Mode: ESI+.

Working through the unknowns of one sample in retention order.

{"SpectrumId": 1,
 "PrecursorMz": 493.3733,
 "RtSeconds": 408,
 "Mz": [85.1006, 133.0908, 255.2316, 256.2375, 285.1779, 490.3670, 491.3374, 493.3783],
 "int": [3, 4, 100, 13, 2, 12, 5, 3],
 "ion": ["", "", "C16H31O2+", "", "", "", "", "C26H53O8+ precursor"]}
Interpretation: Ion formula probably C26H53O8+. This scan alone may not settle the call. Estimated probability 0.78.
Structure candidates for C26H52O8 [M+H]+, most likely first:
CCCCCCCCCCCCCC(=O)OCCOCCOCCOCCOCCOCCO 0.15
something else 0.85

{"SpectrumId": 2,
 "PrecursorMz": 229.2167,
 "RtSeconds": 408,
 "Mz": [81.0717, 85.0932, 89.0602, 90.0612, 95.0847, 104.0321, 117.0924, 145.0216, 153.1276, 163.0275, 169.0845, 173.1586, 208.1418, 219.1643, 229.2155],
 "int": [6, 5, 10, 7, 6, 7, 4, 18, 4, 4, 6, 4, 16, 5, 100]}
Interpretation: Ion formula C14H29O2+; adduct and structure open. This scan alone may not settle the call.

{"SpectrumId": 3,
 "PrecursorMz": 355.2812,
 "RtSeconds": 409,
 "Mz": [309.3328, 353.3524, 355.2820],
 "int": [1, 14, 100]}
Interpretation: Ion formula probably C19H40NaO4+. Another ion of the same compound would help confirm this.

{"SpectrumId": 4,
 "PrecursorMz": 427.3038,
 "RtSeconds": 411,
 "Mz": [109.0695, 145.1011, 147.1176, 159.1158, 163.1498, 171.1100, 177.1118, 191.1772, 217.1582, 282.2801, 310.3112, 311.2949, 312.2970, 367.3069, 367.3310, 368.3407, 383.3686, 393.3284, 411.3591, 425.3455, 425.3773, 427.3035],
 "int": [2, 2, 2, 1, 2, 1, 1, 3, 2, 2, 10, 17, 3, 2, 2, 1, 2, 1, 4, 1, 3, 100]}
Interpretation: Ion formula probably C22H44NaO6+. Another ion of the same compound would help confirm this.

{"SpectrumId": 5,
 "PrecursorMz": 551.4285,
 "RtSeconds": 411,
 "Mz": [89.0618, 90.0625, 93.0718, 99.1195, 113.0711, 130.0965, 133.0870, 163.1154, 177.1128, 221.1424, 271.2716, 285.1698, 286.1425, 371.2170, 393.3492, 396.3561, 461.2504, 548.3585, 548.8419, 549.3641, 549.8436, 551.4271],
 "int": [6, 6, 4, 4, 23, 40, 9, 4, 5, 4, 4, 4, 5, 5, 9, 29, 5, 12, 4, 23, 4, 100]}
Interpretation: Small ions: 113.0711 C5H9N2O+.

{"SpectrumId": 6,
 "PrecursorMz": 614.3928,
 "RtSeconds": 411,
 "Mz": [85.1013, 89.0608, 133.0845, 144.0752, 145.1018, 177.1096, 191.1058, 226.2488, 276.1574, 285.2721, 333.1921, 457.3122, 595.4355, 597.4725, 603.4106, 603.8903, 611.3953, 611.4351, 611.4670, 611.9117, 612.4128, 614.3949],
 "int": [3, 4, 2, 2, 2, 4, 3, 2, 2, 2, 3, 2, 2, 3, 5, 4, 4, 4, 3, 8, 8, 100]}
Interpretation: Small ions: 145.1018 C11H13+, 85.1013 C6H13+.

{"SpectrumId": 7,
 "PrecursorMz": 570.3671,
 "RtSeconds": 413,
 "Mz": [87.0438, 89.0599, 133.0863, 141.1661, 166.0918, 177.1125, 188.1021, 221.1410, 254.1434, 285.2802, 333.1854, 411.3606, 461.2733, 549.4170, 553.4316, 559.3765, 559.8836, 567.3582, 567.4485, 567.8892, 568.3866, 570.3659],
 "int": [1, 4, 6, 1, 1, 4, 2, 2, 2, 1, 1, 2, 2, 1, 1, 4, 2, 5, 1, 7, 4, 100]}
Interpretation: Small ions: 133.0863 C6H13O3+, 89.0599 C4H9O2+, 87.0438 C4H7O2+. Possible markers: 133.0863 (polyethylene glycol unit), 89.0599 (polyethylene glycol unit).

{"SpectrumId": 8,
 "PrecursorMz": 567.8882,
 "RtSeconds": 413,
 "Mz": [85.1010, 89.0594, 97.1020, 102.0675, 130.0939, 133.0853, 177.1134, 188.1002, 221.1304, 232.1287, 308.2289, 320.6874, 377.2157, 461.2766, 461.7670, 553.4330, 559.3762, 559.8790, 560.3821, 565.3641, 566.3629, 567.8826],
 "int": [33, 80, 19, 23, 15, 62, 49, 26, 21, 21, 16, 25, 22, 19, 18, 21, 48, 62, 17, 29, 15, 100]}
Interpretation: Small ions: 89.0594 C4H9O2+, 85.1010 C6H13+. Possible markers: 89.0594 (polyethylene glycol unit).

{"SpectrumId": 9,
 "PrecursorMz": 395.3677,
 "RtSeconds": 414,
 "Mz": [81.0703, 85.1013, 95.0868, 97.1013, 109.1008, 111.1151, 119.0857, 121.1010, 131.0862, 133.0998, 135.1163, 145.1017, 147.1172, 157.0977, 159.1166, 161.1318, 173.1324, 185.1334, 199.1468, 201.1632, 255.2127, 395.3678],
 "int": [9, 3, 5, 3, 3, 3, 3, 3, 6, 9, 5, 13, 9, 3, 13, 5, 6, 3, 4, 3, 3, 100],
 "ion": ["C6H9+", "C6H13+", "", "C7H13+", "C8H13+", "", "C9H11+", "C9H13+", "C10H11+", "", "C10H15+", "C11H13+", "C11H15+", "", "C12H15+", "C12H17+", "C13H17+", "C14H17+", "", "C15H21+", "", "C29H47+ precursor"]}
Interpretation: Ion formula probably C29H47+. Class: Steroids and steroid derivatives. Estimated probability 0.88.
Structure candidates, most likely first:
Ikshusterol, CCC(CCC(C)C1CCC2C3C(O)C=C4CC(O)CCC4(C)C3CCC12C)C(C)C as [M+H-2H2O]+ 0.19
Stigmast-4-ene-3,6-diol, CCC(CCC(C)C1CCC2C3CC(O)C4=CC(O)CCC4(C)C3CCC12C)C(C)C as [M+H-2H2O]+ 0.04
CCC(CCC(C)C1CCC2C3C=CC4=CC=CCC4(C)C3CCC12C)C(C)C as [M+H]+ 0.04
something else 0.73

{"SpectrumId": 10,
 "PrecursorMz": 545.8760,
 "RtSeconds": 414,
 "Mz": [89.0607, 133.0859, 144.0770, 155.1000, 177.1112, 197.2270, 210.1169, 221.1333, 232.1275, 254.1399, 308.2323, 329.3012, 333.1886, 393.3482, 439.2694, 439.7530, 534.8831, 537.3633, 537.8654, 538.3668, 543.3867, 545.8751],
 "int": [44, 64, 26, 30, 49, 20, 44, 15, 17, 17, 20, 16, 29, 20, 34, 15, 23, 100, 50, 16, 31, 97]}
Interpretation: Small ions: 144.0770 C5H10N3O2+, 133.0859 C6H13O3+. Possible markers: 133.0859 (polyethylene glycol unit).

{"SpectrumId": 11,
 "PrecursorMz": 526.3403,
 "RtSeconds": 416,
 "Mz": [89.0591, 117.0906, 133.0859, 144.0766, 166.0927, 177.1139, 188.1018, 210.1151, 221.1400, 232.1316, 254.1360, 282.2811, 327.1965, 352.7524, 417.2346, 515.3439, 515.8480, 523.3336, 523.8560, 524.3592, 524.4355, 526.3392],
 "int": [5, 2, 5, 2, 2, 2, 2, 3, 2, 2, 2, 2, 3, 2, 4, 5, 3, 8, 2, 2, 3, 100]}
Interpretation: Small ions: 144.0766 C5H10N3O2+, 133.0859 C6H13O3+, 89.0591 C4H9O2+. Possible markers: 133.0859 (polyethylene glycol unit), 89.0591 (polyethylene glycol unit).

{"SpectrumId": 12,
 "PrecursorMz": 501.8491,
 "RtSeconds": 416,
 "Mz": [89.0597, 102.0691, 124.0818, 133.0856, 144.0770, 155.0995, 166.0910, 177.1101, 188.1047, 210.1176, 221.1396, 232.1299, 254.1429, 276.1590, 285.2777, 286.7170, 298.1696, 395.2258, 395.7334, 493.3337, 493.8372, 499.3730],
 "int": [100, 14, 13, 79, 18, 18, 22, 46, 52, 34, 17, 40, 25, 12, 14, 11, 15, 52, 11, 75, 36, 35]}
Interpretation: Small ions: 144.0770 C5H10N3O2+, 89.0597 C4H9O2+. Possible markers: 89.0597 (polyethylene glycol unit).

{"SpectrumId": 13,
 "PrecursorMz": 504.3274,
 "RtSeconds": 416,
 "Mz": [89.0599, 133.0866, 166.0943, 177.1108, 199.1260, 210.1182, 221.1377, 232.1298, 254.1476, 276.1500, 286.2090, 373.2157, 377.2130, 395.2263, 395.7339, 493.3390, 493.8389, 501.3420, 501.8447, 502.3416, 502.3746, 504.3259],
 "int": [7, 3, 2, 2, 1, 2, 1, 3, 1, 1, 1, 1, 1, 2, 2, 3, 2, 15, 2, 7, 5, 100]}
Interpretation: Small ions: 133.0866 C6H13O3+, 89.0599 C4H9O2+. Possible markers: 133.0866 (polyethylene glycol unit), 89.0599 (polyethylene glycol unit).

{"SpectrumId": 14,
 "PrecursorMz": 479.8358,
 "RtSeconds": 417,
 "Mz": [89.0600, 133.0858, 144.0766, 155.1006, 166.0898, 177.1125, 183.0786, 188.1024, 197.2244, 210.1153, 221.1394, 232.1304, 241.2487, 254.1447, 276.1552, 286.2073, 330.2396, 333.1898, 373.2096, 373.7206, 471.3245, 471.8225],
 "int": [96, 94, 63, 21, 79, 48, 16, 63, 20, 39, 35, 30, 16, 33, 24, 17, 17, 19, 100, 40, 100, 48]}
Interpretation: Small ions: 144.0766 C5H10N3O2+, 133.0858 C6H13O3+, 89.0600 C4H9O2+. Possible markers: 133.0858 (polyethylene glycol unit), 89.0600 (polyethylene glycol unit).

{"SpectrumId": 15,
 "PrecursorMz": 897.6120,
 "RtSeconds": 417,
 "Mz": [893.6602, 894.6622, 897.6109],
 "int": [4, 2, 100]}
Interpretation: Ion formula probably C44H90NaO16+. Another ion of the same compound would help confirm this.

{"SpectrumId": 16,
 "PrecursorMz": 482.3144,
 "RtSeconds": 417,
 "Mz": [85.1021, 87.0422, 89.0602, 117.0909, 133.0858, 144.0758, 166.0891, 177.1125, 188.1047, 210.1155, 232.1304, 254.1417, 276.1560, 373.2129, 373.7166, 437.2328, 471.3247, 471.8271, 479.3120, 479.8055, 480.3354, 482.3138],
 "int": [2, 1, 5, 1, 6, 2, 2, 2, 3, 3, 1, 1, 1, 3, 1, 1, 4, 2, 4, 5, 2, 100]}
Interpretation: Small ions: 133.0858 C6H13O3+, 117.0909 C6H13O2+, 89.0602 C4H9O2+. Possible markers: 133.0858 (polyethylene glycol unit), 89.0602 (polyethylene glycol unit).

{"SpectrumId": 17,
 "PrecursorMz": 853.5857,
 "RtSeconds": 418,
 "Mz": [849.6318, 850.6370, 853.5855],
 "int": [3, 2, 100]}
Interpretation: Ion formula probably C42H86NaO15+. Another ion of the same compound would help confirm this.

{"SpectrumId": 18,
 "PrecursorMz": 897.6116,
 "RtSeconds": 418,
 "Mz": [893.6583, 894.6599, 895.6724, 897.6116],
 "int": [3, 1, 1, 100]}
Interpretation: Ion formula probably C44H90NaO16+. Another ion of the same compound would help confirm this.

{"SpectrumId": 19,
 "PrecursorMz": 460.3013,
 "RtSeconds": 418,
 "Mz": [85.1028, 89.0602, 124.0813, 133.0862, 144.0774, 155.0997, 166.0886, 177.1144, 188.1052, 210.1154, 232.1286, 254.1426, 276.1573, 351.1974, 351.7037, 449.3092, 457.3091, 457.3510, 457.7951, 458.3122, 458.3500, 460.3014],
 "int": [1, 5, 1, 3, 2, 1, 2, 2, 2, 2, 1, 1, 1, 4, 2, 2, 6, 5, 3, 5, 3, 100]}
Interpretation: Small ions: 133.0862 C6H13O3+, 89.0602 C4H9O2+. Possible markers: 133.0862 (polyethylene glycol unit), 89.0602 (polyethylene glycol unit).

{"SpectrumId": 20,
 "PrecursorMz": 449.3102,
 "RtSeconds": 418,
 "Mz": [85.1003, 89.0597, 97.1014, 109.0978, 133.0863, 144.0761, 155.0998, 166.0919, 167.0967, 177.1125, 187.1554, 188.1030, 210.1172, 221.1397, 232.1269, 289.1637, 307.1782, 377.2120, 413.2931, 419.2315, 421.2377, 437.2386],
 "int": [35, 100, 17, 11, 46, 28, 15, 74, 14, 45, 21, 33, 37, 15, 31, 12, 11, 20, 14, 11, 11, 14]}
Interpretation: Small ions: 144.0761 C5H10N3O2+, 133.0863 C6H13O3+, 97.1014 C7H13+, 89.0597 C4H9O2+. Possible markers: 133.0863 (polyethylene glycol unit), 89.0597 (polyethylene glycol unit).

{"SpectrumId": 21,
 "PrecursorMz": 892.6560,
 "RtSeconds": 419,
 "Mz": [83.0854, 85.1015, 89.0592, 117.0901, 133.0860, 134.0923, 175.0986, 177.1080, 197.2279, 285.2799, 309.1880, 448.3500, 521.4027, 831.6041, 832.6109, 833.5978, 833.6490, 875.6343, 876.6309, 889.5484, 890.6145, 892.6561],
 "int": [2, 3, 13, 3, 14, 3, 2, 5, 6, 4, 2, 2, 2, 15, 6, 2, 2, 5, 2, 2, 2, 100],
 "ion": ["C6H11+", "C6H13+", "C4H9O2+", "C6H13O2+", "C6H13O3+", "", "C11H13NO+•", "", "", "C18H37O2+", "", "", "", "C42H87O15+ (loss of C2H7NO)", "", "", "", "C44H91O16+ (loss of NH3)", "", "", "", "C44H94NO16+ precursor"]}
Interpretation: Ion formula probably C44H94NO16+. Estimated probability 0.58.
Structure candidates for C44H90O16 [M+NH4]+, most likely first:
CCCCCCCCCCCCCCOCCOCCOCCOCCOCCOCCOCCOCCOCCOCCOCCOCCOCCOCCOCCO 0.31
something else 0.69

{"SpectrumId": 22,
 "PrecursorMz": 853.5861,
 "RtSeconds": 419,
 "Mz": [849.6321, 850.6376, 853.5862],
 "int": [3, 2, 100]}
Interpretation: Ion formula probably C42H86NaO15+. Another ion of the same compound would help confirm this.
